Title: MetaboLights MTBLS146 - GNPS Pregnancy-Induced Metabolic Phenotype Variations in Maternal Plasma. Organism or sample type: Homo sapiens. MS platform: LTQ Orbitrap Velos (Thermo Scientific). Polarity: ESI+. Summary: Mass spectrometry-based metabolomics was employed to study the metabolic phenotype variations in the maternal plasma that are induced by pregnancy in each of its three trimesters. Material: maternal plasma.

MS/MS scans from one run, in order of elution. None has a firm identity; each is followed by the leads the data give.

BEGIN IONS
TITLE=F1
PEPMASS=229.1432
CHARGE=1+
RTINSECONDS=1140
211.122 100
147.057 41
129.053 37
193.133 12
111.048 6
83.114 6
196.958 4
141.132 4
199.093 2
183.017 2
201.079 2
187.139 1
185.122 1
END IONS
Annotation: Ion formula C12H21O4+; adduct and structure open. This scan alone may not settle the call. Much of the strong signal is not assigned to this ion.

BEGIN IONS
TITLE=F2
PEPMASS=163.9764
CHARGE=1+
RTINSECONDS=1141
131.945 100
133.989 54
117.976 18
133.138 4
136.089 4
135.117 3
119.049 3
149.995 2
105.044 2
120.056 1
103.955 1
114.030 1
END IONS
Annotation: Likely inorganic or metal-containing ion. This scan alone may not settle the call.

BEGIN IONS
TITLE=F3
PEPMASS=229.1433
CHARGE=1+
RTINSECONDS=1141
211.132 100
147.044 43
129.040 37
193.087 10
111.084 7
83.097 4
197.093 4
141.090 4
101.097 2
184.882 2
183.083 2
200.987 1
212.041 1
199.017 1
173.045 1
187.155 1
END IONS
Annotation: Likely formula C12H20O4 ([M+H]+, ion C12H21O4+). This scan alone may not settle the call.
Peak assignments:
  211.132: C12H19O3+ (loss of H2O)

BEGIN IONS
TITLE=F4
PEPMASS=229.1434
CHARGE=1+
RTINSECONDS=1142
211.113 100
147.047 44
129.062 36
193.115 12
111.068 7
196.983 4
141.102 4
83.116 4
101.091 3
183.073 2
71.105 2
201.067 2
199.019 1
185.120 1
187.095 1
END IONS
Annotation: Ion formula probably C12H21O4+. This scan alone may not settle the call. Much of the strong signal is not assigned to this ion.

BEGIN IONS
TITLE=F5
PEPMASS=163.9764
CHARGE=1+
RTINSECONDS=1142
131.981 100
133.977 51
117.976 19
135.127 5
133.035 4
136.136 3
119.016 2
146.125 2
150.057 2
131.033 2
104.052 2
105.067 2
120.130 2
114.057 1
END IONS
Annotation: Likely inorganic or metal-containing ion. This scan alone may not settle the call.

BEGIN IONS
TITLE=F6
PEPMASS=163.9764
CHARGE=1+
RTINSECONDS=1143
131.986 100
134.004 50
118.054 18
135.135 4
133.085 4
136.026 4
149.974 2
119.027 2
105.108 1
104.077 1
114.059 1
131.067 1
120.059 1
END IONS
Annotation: Likely nickel adduct ion: NiC7H6O+. This scan alone may not settle the call.

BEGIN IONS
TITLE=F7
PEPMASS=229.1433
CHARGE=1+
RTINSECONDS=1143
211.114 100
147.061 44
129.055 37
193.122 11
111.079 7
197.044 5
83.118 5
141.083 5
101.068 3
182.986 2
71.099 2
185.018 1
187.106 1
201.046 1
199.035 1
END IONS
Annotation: Ion formula C12H21O4+; adduct and structure open. This scan alone may not settle the call. Much of the strong signal is not assigned to this ion.

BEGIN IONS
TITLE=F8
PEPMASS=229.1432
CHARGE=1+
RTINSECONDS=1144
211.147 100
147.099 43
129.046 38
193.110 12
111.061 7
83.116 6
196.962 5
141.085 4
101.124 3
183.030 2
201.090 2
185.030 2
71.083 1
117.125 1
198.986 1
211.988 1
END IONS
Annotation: Ion formula probably C12H21O4+. This scan alone may not settle the call. Much of the strong signal is not assigned to this ion.

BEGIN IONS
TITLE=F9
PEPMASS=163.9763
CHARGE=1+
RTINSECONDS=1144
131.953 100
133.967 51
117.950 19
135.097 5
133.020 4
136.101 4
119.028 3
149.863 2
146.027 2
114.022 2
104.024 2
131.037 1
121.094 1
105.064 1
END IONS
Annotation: Likely inorganic or metal-containing ion. This scan alone may not settle the call.

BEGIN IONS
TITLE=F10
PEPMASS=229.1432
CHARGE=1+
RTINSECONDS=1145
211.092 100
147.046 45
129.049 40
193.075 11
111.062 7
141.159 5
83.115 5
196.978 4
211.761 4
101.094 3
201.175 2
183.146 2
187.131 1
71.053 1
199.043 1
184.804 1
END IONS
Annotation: Ion formula probably C12H21O4+. This scan alone may not settle the call. Much of the strong signal is not assigned to this ion.

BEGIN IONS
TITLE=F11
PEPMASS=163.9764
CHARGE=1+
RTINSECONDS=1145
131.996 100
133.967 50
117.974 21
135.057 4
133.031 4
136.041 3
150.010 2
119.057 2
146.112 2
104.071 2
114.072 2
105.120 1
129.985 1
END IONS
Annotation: Likely inorganic or metal-containing ion. This scan alone may not settle the call.

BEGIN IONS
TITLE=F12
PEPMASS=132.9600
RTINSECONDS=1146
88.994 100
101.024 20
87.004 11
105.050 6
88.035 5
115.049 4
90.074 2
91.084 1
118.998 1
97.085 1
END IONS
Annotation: Likely inorganic or metal-containing ion. This scan alone may not settle the call.

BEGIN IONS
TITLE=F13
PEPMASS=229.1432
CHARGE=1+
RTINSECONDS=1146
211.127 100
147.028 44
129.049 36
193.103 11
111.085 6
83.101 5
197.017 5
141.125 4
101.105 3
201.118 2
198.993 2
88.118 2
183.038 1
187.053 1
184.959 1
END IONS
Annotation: Ion formula probably C12H21O4+. This scan alone may not settle the call. Much of the strong signal is not assigned to this ion.

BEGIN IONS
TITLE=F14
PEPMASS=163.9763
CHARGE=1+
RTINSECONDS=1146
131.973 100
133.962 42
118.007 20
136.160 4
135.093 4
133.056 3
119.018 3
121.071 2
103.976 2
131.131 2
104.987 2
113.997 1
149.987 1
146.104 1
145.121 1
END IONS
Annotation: Likely inorganic or metal-containing ion. This scan alone may not settle the call.

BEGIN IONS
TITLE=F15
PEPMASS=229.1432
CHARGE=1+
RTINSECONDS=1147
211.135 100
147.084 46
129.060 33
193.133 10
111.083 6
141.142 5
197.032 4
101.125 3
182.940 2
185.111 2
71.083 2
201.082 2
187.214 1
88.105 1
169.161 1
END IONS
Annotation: Likely formula C12H20O4 ([M+H]+, ion C12H21O4+).
Peak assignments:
  211.135: C12H19O3+ (loss of H2O)

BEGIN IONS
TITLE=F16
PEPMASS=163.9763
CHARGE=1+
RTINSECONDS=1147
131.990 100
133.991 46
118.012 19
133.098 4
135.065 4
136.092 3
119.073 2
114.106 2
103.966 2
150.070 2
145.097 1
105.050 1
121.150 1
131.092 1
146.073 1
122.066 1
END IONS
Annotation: Likely inorganic or metal-containing ion. This scan alone may not settle the call.

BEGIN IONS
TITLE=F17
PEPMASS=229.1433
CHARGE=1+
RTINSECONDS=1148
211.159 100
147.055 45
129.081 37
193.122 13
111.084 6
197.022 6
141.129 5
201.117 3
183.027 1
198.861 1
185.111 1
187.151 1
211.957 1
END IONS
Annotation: Ion formula probably C12H21O4+. This scan alone may not settle the call. Much of the strong signal is not assigned to this ion.

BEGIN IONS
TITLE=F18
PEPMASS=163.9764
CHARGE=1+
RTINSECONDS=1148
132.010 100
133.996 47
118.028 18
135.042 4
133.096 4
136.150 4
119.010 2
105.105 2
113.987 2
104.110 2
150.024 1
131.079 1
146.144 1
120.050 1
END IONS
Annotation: Likely inorganic or metal-containing ion. This scan alone may not settle the call.

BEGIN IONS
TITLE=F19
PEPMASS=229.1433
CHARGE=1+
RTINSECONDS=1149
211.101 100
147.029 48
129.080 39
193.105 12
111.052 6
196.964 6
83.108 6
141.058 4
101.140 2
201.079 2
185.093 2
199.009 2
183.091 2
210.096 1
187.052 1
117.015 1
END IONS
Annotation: Ion formula C12H21O4+; adduct and structure open. This scan alone may not settle the call. Much of the strong signal is not assigned to this ion.

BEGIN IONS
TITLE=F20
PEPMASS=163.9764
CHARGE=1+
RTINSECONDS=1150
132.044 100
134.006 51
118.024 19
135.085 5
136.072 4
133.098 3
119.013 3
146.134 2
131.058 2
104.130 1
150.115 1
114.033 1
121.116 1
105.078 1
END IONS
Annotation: Likely inorganic or metal-containing ion. This scan alone may not settle the call.

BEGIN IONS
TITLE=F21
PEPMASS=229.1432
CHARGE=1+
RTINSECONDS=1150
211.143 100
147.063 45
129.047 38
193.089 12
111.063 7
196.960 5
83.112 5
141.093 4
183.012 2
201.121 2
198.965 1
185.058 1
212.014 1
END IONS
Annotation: Ion formula probably C12H21O4+. This scan alone may not settle the call. Much of the strong signal is not assigned to this ion.

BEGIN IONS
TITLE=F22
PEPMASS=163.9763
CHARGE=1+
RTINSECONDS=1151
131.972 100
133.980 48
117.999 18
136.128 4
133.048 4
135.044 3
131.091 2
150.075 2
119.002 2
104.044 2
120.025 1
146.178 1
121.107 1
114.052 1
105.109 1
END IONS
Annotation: Likely inorganic or metal-containing ion. This scan alone may not settle the call.
